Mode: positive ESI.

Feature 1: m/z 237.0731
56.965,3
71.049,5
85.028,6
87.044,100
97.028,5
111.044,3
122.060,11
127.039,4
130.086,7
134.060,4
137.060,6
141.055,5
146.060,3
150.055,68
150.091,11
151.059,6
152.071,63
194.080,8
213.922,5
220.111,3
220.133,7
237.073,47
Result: Ion formula probably C10H14NaO5+. Another ion of the same compound would help confirm this. Eluted at 0.4 min.

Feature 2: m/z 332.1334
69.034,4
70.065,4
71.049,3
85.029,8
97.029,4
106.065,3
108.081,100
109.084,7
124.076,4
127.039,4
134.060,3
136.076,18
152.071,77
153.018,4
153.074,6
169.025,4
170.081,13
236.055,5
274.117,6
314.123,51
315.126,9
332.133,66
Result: Main product ions: 314.123 C14H20NO7+, 170.081 C8H12NO3+, 152.071 C8H10NO2+, 136.076 C8H10NO+, 108.081 C7H10N+, 85.029 C4H5O2+. Tentatively Pyridoxine + O-Hex, Cc1ncc(COC2OC(CO)C(O)C(O)C2O)c(CO)c1O or a related isomer (C14H21NO8, [M+H]+). Class: Pyridines and derivatives. Eluted at 0.4 min.
Structure candidates for C14H21NO8 [M+H]+, most likely first: Pyridoxine + O-Hex, Cc1ncc(COC2OC(CO)C(O)C(O)C2O)c(CO)c1O, p=24% | Cc1ncc(COCC2OC(O)C(O)C(O)C2O)c(CO)c1O, p=6% | Cc1ncc(COC2(CO)OC(CO)C(O)C2O)c(CO)c1O, p=4% | something else, p=66%

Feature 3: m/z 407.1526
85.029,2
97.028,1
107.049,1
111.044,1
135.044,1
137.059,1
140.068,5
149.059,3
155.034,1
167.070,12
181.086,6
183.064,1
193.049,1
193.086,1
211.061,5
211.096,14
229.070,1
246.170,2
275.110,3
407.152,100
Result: Precursor loses C5H8O4 to 275.110. Small ions: 155.034 C7H7O4+, 85.029 C4H5O2+. Eluted at 0.5 min.

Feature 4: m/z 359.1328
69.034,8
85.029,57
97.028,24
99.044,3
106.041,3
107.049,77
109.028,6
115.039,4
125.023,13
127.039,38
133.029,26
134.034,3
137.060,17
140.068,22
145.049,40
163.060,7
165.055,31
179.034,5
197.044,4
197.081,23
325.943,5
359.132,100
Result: Tentative formulas, best first: C16H23O9+ (score 0.80, explains 89%). Top candidate: [M+H]+ of C16H22O9. If C16H23O9+: main product ions: 145.049 C6H9O4+, 127.039 C6H7O3+, 107.049 C7H7O+, 85.029 C4H5O2+. Precursor loses C6H10O5 to 197.081. Eluted at 0.6 min.

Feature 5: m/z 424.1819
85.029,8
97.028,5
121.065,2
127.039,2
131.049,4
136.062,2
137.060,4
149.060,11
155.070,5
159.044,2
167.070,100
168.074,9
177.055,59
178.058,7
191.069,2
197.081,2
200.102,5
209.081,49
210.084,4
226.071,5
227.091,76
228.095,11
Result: Peaks explained: 227.091 C11H15O5+, 167.070 C9H11O3+. Tentatively COc1cc(C(O)C(CO)OC2OC(CO)C(O)C(O)C2O)cc(OC)c1O or a related isomer (C17H26O11, [M+NH4]+). Eluted at 0.4 min.
Structure candidates for C17H26O11 [M+NH4]+, most likely first: COc1cc(C(O)C(O)CO)cc(OC)c1OC1OC(CO)C(O)C(O)C1O, p=15% | COc1cc(C(O)C(CO)OC2OC(CO)C(O)C(O)C2O)cc(OC)c1O, p=13% | COc1cc(C(OC2OC(CO)C(O)C(O)C2O)C(O)CO)cc(OC)c1O, p=12% | COc1cc(C(O)C(O)COC2OC(CO)C(O)C(O)C2O)cc(OC)c1O, p=3% | something else, p=57%

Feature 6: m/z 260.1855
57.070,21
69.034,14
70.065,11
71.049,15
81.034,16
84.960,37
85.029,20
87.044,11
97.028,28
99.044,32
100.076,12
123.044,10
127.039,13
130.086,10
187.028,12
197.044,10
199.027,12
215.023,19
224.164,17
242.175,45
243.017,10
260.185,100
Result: Assigned ions: 242.175 C13H24NO3+, 99.044 C5H7O2+, 97.028 C5H5O2+. Ion formula probably C13H26NO4+. Eluted at 0.5 min.

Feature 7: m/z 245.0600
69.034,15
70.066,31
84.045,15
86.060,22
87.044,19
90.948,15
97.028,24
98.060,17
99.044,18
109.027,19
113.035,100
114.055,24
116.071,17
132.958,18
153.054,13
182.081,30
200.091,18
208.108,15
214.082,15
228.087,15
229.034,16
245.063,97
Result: Small ions: 114.055 C5H8NO2+, 113.035 C4H5N2O2+, 87.044 C4H7O2+, 86.060 C4H8NO+, 70.066 C4H8N+. Often a marker: 70.066 (proline immonium); isomers are possible. Eluted at 0.4 min.

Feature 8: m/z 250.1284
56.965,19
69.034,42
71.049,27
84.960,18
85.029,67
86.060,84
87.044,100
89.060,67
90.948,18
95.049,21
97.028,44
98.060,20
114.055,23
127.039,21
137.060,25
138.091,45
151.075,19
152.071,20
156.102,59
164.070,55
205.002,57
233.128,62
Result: Main product ions: 87.044 C4H7O2+, 86.060 C4H8NO+. Ion formula probably C10H20NO6+. Eluted at 0.4 min.

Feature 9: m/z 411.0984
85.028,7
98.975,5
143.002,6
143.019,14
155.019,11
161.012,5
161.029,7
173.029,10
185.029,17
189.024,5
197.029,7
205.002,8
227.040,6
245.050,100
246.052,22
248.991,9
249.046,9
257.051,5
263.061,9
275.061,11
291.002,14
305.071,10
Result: Tentative formulas, best first: C19H20N2NaO5S+ (score 0.11, explains 100%). Small ions: 85.028 C4H5O2+. Eluted at 0.3 min.

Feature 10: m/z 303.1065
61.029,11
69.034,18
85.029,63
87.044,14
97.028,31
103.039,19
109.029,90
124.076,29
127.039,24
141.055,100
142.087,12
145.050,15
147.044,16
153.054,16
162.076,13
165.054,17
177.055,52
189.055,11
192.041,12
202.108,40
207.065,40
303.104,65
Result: Precursor loses C6H10O5 to 141.055. Small ions: 142.087 C7H12NO2+, 103.039 C4H7O3+, 87.044 C4H7O2+, 85.029 C4H5O2+, 69.034 C4H5O+. Eluted at 0.5 min.

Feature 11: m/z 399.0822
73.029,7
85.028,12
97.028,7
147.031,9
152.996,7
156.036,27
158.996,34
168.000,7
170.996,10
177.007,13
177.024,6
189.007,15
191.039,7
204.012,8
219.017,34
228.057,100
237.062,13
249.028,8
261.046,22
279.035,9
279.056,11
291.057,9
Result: Small ions: 85.028 C4H5O2+, 73.029 C3H5O2+. Eluted at 0.3 min.

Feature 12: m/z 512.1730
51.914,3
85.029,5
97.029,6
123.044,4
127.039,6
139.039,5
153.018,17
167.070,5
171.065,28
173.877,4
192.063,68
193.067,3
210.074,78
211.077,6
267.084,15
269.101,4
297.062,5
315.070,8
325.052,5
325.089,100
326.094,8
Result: C21H31NNaO12+; most likely C21H31NO12 as [M+Na]+. No structure assigned. Another ion of the same compound would help confirm this. Eluted at 0.5 min.

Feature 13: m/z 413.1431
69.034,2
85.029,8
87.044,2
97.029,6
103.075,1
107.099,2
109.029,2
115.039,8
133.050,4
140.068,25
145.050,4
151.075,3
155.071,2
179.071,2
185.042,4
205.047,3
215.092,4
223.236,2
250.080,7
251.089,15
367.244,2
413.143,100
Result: Ion formula probably C18H22N4NaO6+. This scan alone may not settle the call. Eluted at 0.5 min.

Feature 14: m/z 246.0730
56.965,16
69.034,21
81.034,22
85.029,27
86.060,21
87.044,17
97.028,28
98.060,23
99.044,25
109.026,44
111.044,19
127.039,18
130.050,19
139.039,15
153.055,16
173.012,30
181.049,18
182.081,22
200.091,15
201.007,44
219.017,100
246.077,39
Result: Fragment formulas: 109.026 C4H6NaO2+, 99.044 C5H7O2+, 97.028 C5H5O2+, 85.029 C4H5O2+. Ion formula probably C11H13NNaO4+. Eluted at 0.5 min.
Structure candidates for C11H13NO4 [M+Na]+, most likely first: CC(NC(=O)OCc1ccccc1)C(=O)O, p=38% | something else, p=62%

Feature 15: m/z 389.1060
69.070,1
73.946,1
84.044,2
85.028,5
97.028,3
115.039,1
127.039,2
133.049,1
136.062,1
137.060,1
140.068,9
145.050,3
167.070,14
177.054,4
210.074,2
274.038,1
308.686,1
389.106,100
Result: Small ions: 115.039 C5H7O3+, 85.028 C4H5O2+, 84.044 C4H6NO+, 69.070 C5H9+. Eluted at 0.4 min.

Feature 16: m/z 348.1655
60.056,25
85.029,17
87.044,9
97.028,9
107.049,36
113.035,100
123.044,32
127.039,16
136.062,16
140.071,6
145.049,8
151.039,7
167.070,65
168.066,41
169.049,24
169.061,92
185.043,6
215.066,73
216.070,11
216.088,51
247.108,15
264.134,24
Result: Small ions: 140.071 C7H10NO2+, 113.035 C4H5N2O2+, 87.044 C4H7O2+, 85.029 C4H5O2+. Eluted at 0.5 min.

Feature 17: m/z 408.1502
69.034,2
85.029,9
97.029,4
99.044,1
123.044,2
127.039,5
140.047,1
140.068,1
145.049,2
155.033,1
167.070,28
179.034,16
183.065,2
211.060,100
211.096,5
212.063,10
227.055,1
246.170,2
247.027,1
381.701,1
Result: Peaks explained: 211.060 C10H11O5+, 179.034 C9H7O4+, 167.070 C9H11O3+, 85.029 C4H5O2+. C16H26NO11+; most likely C16H22O11 as [M+NH4]+. No structure assigned. Eluted at 0.5 min.

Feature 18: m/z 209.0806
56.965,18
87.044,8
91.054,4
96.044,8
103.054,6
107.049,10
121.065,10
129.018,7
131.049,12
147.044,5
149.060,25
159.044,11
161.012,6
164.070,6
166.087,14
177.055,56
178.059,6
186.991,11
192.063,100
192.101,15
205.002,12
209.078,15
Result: Ion formula C11H13O4+; adduct and structure open. May be an in-source fragment. Eluted at 0.5 min.

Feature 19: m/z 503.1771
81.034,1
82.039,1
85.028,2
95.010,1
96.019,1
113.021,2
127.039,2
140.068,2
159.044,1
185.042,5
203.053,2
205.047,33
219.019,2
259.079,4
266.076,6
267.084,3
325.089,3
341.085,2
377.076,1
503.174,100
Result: Peaks explained: 205.047 C9H10NaO4+, 185.042 C6H10NaO5+. C20H32NaO13+; most likely C20H32O13 as [M+Na]+. No structure assigned. Eluted at 0.5 min.

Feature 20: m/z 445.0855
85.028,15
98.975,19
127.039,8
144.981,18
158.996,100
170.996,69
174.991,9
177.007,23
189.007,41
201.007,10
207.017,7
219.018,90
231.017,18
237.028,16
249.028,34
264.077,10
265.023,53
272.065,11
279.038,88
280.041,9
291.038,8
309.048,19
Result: Tentative formulas, best first: C11H27O14P2+ (score 0.10, explains 100%). Precursor loses C6H12O6 to 265.023. Small ions: 85.028 C4H5O2+. Eluted at 0.3 min.

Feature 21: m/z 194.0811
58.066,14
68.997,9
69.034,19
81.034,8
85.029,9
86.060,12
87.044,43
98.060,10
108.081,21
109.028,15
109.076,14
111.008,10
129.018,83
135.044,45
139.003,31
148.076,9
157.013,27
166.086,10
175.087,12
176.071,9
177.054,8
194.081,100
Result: Fragment formulas: 135.044 C8H7O2+, 109.028 C6H5O2+, 108.081 C7H10N+, 87.044 C4H7O2+, 69.034 C4H5O+, 58.066 C3H8N+. Ion formula probably C10H12NO3+. Eluted at 0.4 min.

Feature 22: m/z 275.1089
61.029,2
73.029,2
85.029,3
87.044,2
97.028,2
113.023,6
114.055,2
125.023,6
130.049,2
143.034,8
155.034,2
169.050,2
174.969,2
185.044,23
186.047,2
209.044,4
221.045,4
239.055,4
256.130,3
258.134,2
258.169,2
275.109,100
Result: Ion formula probably C10H20NaO7+. Another ion of the same compound would help confirm this. Eluted at 0.4 min.

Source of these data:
Source: Mus musculus
Instrument: Q Exactive
Preparation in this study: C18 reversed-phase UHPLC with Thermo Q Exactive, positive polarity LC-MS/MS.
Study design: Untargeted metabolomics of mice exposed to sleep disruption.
Sample metadata: treatment: sleep disruption (group not specified); method: C18 reversed-phase UHPLC, positive mode, Q Exactive; strain: C57BL/6N
Title: ONR MouseStudy
Tags: Sleep disruption
